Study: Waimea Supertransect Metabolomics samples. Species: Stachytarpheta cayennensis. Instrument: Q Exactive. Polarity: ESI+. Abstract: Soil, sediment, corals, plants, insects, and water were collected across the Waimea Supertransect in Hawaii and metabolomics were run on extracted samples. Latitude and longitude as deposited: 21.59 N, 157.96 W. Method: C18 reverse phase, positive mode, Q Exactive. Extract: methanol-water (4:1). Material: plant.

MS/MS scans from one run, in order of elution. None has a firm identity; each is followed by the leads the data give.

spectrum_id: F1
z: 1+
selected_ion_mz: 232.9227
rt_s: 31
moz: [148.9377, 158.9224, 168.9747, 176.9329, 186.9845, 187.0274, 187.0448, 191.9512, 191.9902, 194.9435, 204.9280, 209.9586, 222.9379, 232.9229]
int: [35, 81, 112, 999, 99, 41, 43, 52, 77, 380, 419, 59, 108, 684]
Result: Reads as inorganic or metal-containing ion. Estimated probability 0.80.

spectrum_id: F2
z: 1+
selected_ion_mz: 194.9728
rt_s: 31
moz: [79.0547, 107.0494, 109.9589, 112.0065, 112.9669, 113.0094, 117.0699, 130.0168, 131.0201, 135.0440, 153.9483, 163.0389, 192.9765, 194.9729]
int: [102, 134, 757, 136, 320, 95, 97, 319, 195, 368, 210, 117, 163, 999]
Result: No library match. No confident formula.

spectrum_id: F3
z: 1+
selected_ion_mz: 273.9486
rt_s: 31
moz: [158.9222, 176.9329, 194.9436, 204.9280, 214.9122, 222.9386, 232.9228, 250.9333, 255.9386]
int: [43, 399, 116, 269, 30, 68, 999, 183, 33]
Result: Reads as inorganic or metal-containing ion. Estimated probability 0.80.
